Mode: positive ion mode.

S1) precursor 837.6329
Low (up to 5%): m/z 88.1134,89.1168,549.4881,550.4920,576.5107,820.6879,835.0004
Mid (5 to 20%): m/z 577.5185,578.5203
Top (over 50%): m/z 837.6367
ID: Ion formula probably C51H90KO6+. It comes off at 583 s.
Assigned peaks: 549.4881 = C35H65O4+; 577.5185 = C37H69O4+; 578.5203 = C39H71K+•; 837.6367 = C51H90KO6+ precursor

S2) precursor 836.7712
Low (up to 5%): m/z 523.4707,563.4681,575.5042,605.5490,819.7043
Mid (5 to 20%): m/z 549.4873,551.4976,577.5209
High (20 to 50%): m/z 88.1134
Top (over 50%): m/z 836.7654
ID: The ion is C52H102NO6+. This scan alone may not settle the call. It comes off at 588 s.

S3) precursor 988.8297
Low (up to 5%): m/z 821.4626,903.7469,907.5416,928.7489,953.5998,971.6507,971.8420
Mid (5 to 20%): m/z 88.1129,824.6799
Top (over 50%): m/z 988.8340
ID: Ion formula probably C64H110NO6+. This scan alone may not settle the call. It comes off at 592 s.
Assigned peaks: 824.6799 = C52H90NO6+; 903.7469 = C59H99O6+ loss of C5H11N; 988.8340 = C64H110NO6+ precursor

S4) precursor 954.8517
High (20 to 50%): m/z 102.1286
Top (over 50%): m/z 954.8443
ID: Ion formula probably C61H112NO6+. This scan alone may not settle the call. It comes off at 602 s.

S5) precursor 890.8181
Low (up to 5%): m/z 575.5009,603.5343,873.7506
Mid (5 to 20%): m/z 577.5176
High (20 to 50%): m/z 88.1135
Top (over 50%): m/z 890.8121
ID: The ion is C56H108NO6+. This scan alone may not settle the call. It comes off at 607 s.

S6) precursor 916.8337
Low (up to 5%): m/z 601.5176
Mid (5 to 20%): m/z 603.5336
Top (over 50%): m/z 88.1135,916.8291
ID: The ion is C58H110NO6+. This scan alone may not settle the call. It comes off at 609 s.

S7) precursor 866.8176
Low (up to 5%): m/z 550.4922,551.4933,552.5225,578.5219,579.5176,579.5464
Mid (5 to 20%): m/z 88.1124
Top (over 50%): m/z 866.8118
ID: Ion formula probably C54H108NO6+. It comes off at 619 s.

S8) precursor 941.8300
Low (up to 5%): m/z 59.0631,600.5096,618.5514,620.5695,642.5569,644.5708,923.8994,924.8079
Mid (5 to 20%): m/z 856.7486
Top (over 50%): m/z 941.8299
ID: Ion formula probably C59H109N2O6+. Another ion of the same compound would help confirm this. It comes off at 630 s.
Assigned peaks: 856.7486 = C55H100O6+•; 941.8299 = C59H109N2O6+ precursor

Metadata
Run type: pooled QC
Method: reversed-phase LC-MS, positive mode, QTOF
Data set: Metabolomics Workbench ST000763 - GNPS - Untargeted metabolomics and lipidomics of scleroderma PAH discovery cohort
